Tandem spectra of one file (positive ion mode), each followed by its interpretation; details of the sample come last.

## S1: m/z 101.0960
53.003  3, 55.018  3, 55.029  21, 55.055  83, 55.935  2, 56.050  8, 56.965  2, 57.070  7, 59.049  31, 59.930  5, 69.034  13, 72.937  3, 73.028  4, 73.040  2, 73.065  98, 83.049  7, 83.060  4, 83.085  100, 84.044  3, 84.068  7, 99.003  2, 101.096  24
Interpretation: C6H13O+; most likely C6H12O as [M+H]+. No structure assigned. RT 2.1 min.
Assigned peaks: m/z 55.055 C4H7+; m/z 57.070 C4H9+; m/z 59.049 C3H7O+; m/z 73.065 C4H9O+; m/z 83.085 C6H11+; m/z 101.096 precursor

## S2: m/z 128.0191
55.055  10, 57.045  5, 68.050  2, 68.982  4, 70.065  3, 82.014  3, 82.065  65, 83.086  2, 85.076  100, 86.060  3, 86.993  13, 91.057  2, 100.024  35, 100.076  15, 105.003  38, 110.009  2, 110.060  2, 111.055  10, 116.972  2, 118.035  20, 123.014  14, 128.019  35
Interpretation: Probably not a sample metabolite as such: magnesium adduct ion, MgC3H6NO3+. This scan alone may not settle the call. RT 2.1 min.

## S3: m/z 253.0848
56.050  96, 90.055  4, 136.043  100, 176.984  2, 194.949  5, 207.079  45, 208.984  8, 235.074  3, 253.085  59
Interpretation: [M+H]+ of C8H16N2O5S; probably 2-[(2-amino-4-methylsulfonylbutanoyl)amino]propanoic acid, CC(NC(=O)C(N)CCS(C)(=O)=O)C(=O)O or a near isomer. RT 2.2 min.
Structure candidates for C8H16N2O5S [M+H]+, most likely first: 2-[(2-amino-4-methylsulfonylbutanoyl)amino]propanoic acid, CC(NC(=O)C(N)CCS(C)(=O)=O)C(=O)O (0.82); something else (0.18)
Assigned peaks: m/z 56.050 C3H6N+; m/z 136.043 C4H10NO2S+; m/z 207.079 C7H15N2O3S+; m/z 253.085 precursor

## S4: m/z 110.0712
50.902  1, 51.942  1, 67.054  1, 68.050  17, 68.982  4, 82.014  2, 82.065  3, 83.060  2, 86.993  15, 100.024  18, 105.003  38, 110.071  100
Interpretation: C5H8N3+; most likely C5H7N3 as [M+H]+. No structure assigned. RT 2.3 min.

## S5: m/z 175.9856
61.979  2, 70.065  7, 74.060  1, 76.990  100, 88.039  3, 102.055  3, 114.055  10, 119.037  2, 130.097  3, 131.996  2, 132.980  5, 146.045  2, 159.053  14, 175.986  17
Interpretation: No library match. No confident formula. RT 2.3 min.

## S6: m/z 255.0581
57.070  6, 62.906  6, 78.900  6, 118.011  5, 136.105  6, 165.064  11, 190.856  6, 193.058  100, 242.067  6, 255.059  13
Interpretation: Tentative composition C8H12N2NaO6+. This ion alone may not settle the call. RT 2.5 min.
Assigned peaks: m/z 57.070 C4H9+; m/z 118.011 CH5NNaO4+; m/z 165.064 C6H10N2NaO2+; m/z 193.058 C7H10N2NaO3+; m/z 255.059 precursor

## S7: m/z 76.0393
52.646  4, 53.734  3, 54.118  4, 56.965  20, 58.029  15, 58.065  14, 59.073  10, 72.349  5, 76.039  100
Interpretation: Composition C2H6NO2+; not identified further. RT 2.5 min.

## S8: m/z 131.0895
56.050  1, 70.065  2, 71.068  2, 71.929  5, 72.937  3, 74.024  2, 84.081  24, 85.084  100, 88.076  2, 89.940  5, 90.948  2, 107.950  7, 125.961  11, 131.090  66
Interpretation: Composition C6H12NO2+; not identified further. What was isolated is the M+1 isotope of that ion. RT 2.6 min.

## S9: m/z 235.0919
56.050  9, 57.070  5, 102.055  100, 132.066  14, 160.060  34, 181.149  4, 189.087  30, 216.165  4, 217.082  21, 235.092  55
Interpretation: [M+H]+ of C8H14N2O6, probably Ethylenediaminetriacetic acid, O=C(O)CNCCN(CC(=O)O)CC(=O)O. Likely class: Carboxylic acids and derivatives. RT 2.6 min.
Structure candidates for C8H14N2O6 [M+H]+, most likely first: Ethylenediaminetriacetic acid, O=C(O)CNCCN(CC(=O)O)CC(=O)O (0.70); something else (0.30)
Assigned peaks: m/z 56.050 C3H6N+; m/z 57.070 C4H9+; m/z 102.055 C4H8NO2+ (piece *CCNCC(=O)O); m/z 132.066 C5H10NO3+; m/z 160.060 C6H10NO4+ (piece *CCN(CC(=O)O)CC(=O)O); m/z 189.087 C7H13N2O4+; m/z 217.082 C8H13N2O5+; m/z 235.092 precursor

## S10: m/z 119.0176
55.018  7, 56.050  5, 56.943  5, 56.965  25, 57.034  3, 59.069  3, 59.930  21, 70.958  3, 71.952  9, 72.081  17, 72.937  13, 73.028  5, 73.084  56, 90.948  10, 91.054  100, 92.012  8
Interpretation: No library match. No confident formula. Low-mass fragments fit 73.028 C3H5O2+, 55.018 C3H3O+. RT 2.6 min.

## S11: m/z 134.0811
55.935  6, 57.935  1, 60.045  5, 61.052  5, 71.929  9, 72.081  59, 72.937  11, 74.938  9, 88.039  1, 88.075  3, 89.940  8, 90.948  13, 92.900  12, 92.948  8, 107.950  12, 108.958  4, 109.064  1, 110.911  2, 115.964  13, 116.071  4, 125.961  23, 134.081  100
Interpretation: Composition C5H12NO3+; not identified further. RT 2.6 min.

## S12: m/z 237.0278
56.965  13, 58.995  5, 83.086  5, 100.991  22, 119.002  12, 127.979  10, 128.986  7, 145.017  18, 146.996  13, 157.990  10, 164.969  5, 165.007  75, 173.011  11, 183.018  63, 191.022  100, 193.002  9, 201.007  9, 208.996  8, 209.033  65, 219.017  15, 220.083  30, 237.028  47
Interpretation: Probably not a sample metabolite as such: calcium adduct ion, CaC6H13O7+. RT 2.7 min.

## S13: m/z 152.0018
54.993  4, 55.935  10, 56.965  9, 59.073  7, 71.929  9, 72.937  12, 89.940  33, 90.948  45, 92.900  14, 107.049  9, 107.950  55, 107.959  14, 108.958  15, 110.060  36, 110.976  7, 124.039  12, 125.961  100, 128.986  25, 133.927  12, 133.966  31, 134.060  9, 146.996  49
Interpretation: Reads as inorganic or metal-containing ion. RT 2.7 min.

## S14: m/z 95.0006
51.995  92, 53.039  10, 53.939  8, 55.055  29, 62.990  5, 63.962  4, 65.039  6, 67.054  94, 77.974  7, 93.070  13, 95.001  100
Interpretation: Composition CH4ClN2O+; not identified further. RT 2.7 min.

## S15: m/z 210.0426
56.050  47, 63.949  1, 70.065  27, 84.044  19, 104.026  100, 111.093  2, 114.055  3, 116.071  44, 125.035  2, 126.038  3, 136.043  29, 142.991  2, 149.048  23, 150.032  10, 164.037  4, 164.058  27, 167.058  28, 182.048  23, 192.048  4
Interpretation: C6H12NO5S+; most likely C6H11NO5S as [M+H]+. No structure assigned. RT 2.7 min.

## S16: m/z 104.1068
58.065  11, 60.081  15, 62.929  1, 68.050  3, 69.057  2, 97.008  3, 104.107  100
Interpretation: [M]+ of C5H14NO; probably Choline, C[N+](C)(C)CCO or a near isomer. Likely class: Organonitrogen compounds. RT 2.7 min.
Structure candidates for C5H14NO [M]+, most likely first: Choline, C[N+](C)(C)CCO (0.47); something else (0.53)
Assigned peaks: m/z 58.065 C3H8N+; m/z 60.081 C3H10N+; m/z 104.107 precursor

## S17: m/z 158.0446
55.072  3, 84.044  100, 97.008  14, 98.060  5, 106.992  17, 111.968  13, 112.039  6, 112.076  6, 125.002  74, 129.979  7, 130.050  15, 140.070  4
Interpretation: Composition C6H8NO4+; not identified further. RT 2.8 min.

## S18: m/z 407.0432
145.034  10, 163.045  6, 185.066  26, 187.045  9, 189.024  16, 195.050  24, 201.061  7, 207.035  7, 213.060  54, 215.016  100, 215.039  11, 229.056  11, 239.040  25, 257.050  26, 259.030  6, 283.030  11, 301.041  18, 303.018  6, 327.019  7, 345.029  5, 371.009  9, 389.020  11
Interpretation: [2M+Na]+ of C6H8O7, probably Citric acid, O=C(O)CC(O)(CC(=O)O)C(=O)O. This ion alone may not settle the call. RT 2.8 min.
Assigned peaks: m/z 185.066 C5H13O7+; m/z 187.045 C4H11O8+; m/z 189.024 C3H9O9+; m/z 195.050 C6H11O7+; m/z 201.061 C5H13O8+; m/z 213.060 C6H13O8+; m/z 215.016 C6H8NaO7+; m/z 215.039 C5H11O9+; m/z 229.056 C6H13O9+; m/z 239.040 C7H11O9+; m/z 257.050 C7H13O10+; m/z 283.030 C8H11O11+; m/z 301.041 C8H13O12+; m/z 303.018 C7H11O13+; m/z 327.019 C9H11O13+; m/z 345.029 C9H13O14+

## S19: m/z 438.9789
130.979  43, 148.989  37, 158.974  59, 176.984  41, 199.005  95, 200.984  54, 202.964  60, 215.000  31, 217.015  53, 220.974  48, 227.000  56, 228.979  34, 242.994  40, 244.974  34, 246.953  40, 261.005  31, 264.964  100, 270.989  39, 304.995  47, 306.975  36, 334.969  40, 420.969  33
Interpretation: Reads as inorganic or metal-containing ion. RT 2.8 min.

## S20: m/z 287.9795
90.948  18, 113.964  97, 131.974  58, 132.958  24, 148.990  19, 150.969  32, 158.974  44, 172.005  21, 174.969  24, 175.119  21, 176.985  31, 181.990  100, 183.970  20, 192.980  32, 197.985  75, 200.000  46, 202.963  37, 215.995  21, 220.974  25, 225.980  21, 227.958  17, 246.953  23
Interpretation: Reads as inorganic or metal-containing ion. RT 2.8 min.

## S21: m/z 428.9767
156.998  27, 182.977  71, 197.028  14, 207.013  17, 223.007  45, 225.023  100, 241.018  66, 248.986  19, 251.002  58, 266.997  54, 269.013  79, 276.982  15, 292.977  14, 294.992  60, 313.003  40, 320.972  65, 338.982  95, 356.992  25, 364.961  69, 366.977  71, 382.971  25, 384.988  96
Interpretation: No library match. Formula candidates: C17H11Cl2O9+ (100% of fragment height). Assuming C17H11Cl2O9+: fragment formulas: 384.988 C16H11Cl2O7+, 382.971 C16H9Cl2O7+, 366.977 C16H9Cl2O6+, 364.961 C16H7Cl2O6+, 356.992 C15H11Cl2O6+, 338.982 C15H9Cl2O5+, 320.972 C15H7Cl2O4+, 313.003 C14H11Cl2O4+, 294.992 C14H9Cl2O3+, 292.977 C14H7Cl2O3+, 276.982 C14H7Cl2O2+, 266.997 C13H9Cl2O2+, 251.002 C13H9Cl2O+, 248.986 C13H7Cl2O+, 207.013 C6H7O8+, 156.998 C2H5O8+. Neutral losses: CO2 to 384.988, CH2O2 to 382.971, CH2O2 + H2O to 364.961. RT 2.8 min.

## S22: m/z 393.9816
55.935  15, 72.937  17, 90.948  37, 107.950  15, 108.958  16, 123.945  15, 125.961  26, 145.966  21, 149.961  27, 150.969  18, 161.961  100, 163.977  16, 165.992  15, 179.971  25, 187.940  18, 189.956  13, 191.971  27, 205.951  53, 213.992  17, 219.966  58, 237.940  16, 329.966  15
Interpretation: Reads as inorganic or metal-containing ion. RT 2.8 min.

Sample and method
Sample origin: Homo sapiens
Material: plasma
Method: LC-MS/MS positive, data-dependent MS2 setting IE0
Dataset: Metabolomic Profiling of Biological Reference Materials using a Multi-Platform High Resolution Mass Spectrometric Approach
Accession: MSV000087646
